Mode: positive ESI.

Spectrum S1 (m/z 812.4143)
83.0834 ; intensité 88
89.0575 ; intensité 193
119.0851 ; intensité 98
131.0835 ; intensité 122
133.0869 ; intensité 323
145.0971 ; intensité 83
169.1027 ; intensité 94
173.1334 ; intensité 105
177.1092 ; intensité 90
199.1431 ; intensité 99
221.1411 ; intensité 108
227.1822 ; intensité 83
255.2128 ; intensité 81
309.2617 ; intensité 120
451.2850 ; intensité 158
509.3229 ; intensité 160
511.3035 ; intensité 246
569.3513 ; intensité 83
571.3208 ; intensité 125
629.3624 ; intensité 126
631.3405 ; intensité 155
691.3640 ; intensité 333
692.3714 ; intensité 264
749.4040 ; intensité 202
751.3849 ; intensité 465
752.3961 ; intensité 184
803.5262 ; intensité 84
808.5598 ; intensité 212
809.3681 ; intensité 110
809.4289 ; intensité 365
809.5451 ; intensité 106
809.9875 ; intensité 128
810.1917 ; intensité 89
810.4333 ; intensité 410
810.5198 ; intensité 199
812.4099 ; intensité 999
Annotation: Best ion formula, uncertain: C39H64NaO16+. The selected precursor is its M+1 isotope peak. Retention 6.7 min.

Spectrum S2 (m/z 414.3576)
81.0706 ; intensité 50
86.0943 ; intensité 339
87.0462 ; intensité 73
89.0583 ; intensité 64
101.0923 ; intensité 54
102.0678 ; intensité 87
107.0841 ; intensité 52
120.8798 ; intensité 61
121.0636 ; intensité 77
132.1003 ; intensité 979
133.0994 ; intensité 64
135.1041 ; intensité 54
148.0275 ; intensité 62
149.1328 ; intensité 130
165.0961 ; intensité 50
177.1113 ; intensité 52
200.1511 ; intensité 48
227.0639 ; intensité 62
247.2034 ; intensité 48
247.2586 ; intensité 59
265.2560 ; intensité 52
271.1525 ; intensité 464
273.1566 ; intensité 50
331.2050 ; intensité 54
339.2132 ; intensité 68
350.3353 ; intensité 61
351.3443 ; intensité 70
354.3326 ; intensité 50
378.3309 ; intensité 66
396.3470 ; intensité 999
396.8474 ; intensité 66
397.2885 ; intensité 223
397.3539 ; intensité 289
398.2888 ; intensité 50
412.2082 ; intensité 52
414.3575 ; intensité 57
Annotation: Precursor loses H2O to 396.3470. Fragments with one fitting formula: 149.1328 C11H17+. No formula scored well. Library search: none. Retention 6.6 min.

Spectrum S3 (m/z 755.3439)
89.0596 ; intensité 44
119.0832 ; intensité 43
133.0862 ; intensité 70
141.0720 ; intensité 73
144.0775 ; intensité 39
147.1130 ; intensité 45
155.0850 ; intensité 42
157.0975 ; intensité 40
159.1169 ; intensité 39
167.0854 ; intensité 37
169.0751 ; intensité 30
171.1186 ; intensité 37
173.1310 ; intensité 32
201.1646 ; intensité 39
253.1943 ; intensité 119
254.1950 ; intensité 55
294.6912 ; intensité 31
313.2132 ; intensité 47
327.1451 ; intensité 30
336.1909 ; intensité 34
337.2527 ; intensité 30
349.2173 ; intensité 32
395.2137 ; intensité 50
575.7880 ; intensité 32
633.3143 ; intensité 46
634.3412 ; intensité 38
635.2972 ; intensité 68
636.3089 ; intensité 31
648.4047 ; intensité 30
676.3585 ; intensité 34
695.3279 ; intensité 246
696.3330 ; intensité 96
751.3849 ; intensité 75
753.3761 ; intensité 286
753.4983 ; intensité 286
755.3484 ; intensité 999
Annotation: Best ion formula, uncertain: C35H56NaO16+. The call may need more than this one scan. Retention 6.0 min.

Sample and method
Organism or sample type: Homo sapiens
Mass spectrometer: maXis
Study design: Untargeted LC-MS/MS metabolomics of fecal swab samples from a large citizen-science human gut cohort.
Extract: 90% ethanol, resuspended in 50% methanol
Material: feces
Project: AmericanGut3K dataset
Accession: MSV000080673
